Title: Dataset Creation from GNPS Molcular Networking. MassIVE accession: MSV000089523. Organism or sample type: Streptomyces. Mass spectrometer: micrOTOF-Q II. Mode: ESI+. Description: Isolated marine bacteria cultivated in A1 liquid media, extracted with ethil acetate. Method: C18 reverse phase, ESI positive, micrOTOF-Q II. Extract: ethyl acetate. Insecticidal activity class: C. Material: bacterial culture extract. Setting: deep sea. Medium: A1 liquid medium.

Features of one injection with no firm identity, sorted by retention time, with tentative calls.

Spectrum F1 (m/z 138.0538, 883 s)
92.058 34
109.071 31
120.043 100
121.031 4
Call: Ion formula probably C7H8NO2+.
Assigned peaks: 120.043 C7H6NO+ loss of H2O

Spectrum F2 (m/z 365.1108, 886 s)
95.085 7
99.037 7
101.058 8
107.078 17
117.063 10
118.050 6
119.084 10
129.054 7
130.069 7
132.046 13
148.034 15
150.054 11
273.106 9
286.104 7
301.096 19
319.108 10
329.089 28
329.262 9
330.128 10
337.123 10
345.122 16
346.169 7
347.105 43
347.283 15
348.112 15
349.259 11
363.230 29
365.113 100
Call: Neutral losses: 2 H2O to 329.089, CH2O2 + H2O to 301.096.

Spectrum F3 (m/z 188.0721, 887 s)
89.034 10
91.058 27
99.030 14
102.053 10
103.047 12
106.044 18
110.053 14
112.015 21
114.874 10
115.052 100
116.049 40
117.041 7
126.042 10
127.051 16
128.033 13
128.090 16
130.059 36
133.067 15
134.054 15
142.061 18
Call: Ion formula probably C11H10NO2+. Some main peaks are unassigned, so the spectrum may be mixed.

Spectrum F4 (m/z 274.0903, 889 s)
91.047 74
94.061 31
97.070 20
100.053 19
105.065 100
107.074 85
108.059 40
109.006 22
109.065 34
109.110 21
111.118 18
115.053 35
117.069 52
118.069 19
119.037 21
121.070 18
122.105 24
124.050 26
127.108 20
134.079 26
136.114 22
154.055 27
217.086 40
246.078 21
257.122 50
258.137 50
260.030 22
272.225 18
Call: Fragments with one fitting formula: 134.079 C5H12NO3+.

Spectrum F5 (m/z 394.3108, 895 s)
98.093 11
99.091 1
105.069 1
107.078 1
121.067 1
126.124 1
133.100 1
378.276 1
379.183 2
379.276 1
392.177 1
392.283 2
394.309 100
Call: The ion is C27H40NO+.

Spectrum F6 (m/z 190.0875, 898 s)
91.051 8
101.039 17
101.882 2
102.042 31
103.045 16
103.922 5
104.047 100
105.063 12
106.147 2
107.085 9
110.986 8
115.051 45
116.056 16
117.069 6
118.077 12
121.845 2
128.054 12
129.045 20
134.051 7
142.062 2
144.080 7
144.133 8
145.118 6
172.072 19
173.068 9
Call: Ion formula probably C11H12NO2+. Some main peaks are unassigned, so the spectrum may be mixed.

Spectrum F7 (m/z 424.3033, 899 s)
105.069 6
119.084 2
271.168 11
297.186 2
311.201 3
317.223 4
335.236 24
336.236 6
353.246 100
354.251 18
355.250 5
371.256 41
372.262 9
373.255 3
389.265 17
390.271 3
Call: Likely 7-Ketodeoxycholic acid, CC(CCC(=O)O)C1CCC2C3C(=O)CC4CC(O)CCC4(C)C3CC(O)C12C or a close isomer (C24H38O5, [M+NH4]+). Likely class: Steroids and steroid derivatives.
Ranked candidates for C24H38O5 [M+NH4]+: 7-Ketodeoxycholic acid, CC(CCC(=O)O)C1CCC2C3C(=O)CC4CC(O)CCC4(C)C3CC(O)C12C 0.47; something else 0.53
Assigned peaks: 105.069 C8H9+; 335.236 C24H31O+ loss of H11NO4; 353.246 C24H33O2+ loss of H9NO3; 371.256 C24H35O3+ loss of 2 H2O + NH3; 389.265 C24H37O4+ loss of H2O + NH3

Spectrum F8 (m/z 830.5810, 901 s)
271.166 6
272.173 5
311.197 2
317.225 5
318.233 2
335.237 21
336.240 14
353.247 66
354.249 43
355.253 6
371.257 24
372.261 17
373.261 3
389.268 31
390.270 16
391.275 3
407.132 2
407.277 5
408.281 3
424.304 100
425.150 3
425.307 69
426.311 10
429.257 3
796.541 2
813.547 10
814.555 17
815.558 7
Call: Ion formula probably C48H80NO10+. Another ion of the same compound would help confirm this.
Assigned peaks: 271.166 C18H23O2+; 317.225 C24H29+; 335.237 C24H31O+; 336.240 C16H34NO6+; 353.247 C24H33O2+; 354.249 C16H36NO7+; 371.257 C24H35O3+; 389.268 C24H37O4+; 407.277 C24H39O5+; 424.304 C24H42NO5+; 813.547 C48H77O10+ loss of NH3

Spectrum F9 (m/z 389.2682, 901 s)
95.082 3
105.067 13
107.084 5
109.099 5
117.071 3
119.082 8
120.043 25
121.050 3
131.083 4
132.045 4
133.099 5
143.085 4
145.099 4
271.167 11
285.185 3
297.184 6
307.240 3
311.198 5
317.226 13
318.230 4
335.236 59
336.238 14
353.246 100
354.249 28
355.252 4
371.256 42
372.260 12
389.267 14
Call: C24H37O4+; most likely C24H36O4 as [M+H]+. No structure assigned. Likely class: Steroids and steroid derivatives.
Assigned peaks: 105.067 C8H9+; 107.084 C8H11+; 109.099 C8H13+; 133.099 C10H13+; 143.085 C11H11+; 145.099 C11H13+; 271.167 C18H23O2+; 311.198 C21H27O2+ loss of C3H10O2; 317.226 C24H29+ loss of H8O4; 335.236 C24H31O+ loss of 3 H2O; 353.246 C24H33O2+ loss of 2 H2O; 371.256 C24H35O3+ loss of H2O; 389.267 C24H37O4+ precursor

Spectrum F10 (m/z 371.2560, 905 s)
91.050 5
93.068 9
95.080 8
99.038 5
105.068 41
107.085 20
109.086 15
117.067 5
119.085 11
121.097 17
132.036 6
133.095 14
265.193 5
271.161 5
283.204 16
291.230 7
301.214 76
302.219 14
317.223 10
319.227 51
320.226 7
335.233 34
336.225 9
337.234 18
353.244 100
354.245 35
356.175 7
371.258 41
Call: The ion is C24H35O3+. This scan alone may not settle the call.
Ranked candidates: 3-oxochola-4,6-dien-24-oate, CC(CCC(=O)O)C1CCC2C3C=CC4=CC(=O)CCC4(C)C3CCC12C as [M+H]+ 0.25; 3,12-Diketocholanic acid, CC(CCC(=O)O)C1CCC2C3CCC4CC(=O)CCC4(C)C3CC(=O)C12C as [M+H-H2O]+ 0.04; something else 0.71
Assigned peaks: 93.068 C7H9+; 105.068 C8H9+; 107.085 C8H11+; 119.085 C9H11+; 265.193 C20H25+; 283.204 C20H27O+ loss of C4H8O2; 291.230 C19H31O2+ loss of C5H4O; 301.214 C20H29O2+ loss of C4H6O; 317.223 C24H29+ loss of 3 H2O; 319.227 C20H31O3+ loss of C4H4; 335.233 C24H31O+ loss of 2 H2O; 353.244 C24H33O2+ loss of H2O; 371.258 C24H35O3+ precursor

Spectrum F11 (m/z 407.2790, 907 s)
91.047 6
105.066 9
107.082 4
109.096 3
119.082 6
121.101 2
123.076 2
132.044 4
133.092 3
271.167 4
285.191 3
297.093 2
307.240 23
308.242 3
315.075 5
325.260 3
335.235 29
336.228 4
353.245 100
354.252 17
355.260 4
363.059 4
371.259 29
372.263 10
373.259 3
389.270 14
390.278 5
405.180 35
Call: [M+H]+ of C24H38O5; best candidate, uncertain: 3-alpha-7-beta-12-keto, CC(CCC(=O)O)C1CCC2C3C(O)CC4CC(O)CCC4(C)C3CC(=O)C12C. Likely class: Steroids and steroid derivatives.
Ranked candidates for C24H38O5 [M+H]+: 3-alpha-7-beta-12-keto, CC(CCC(=O)O)C1CCC2C3C(O)CC4CC(O)CCC4(C)C3CC(=O)C12C 0.60; 3alpha,12beta-Dihydroxy-11-oxo-5beta-cholan-24-oic Acid, CC(CCC(=O)O)C1CCC2C3CCC4CC(O)CCC4(C)C3C(=O)C(O)C12C 0.04; 3alpha,9alpha-Dihydroxy-11-oxo-5beta-cholan-24-oic Acid, CC(CCC(=O)O)C1CCC2C3CCC4CC(O)CCC4(C)C3(O)C(=O)CC12C 0.03; CC(CCC(=O)O)C1CCC2C3C(O)C(=O)C4CC(O)CCC4(C)C3CCC12C 0.03; something else 0.30
Assigned peaks: 307.240 C23H31+; 335.235 C24H31O+ loss of H8O4; 353.245 C24H33O2+ loss of 3 H2O; 371.259 C24H35O3+ loss of 2 H2O; 389.270 C24H37O4+ loss of H2O

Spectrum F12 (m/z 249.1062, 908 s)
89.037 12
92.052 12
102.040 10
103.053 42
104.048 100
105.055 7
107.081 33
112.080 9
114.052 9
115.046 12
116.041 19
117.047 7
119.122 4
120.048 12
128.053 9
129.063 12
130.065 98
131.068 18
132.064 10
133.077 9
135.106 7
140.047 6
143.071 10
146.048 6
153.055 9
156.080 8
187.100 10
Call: Formula candidates: C13H17N2OS+ (score 0.66, explains 66%). The first would be C13H16N2OS as [M+H]+. Assuming C13H17N2OS+: main product ions: 156.080 C11H10N+, 140.047 C10H6N+, 133.077 C8H9N2+, 130.065 C9H8N+, 128.053 C6H10NS+, 120.048 C4H10NOS+, 117.047 C4H9N2S+, 104.048 C7H6N+, 103.053 C8H7+, 92.052 C3H10NS+, 89.037 C7H5+.

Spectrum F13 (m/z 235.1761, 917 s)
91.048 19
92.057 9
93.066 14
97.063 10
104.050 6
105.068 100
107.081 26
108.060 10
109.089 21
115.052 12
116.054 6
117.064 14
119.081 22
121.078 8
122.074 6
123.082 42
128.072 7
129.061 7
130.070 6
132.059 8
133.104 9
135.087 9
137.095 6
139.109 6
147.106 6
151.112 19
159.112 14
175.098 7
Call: Fragments with one fitting formula: 117.064 C4H9N2O2+.

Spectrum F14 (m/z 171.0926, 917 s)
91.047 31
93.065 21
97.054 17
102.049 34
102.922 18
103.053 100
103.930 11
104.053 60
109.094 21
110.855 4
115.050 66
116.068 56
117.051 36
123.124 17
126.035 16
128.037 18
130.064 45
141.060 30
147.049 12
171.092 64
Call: Neutral losses: C2H7N to 126.035.

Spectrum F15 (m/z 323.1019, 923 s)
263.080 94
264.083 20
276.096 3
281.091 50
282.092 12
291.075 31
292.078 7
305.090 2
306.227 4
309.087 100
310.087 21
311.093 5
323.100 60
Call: [M+H]+ of C18H14N2O4; best candidate, uncertain: COC(=O)c1cc2c([nH]c3ccccc32)c(-c2ccc(CO)o2)n1.
Ranked candidates for C18H14N2O4 [M+H]+: COC(=O)c1cc2c([nH]c3ccccc32)c(-c2ccc(CO)o2)n1 0.60; something else 0.40
Assigned peaks: 263.080 C16H11N2O2+ loss of C2H4O2; 281.091 C16H13N2O3+ loss of C2H2O; 291.075 C17H11N2O3+ loss of CH4O; 309.087 C17H13N2O4+ loss of CH2; 323.100 C18H15N2O4+ precursor
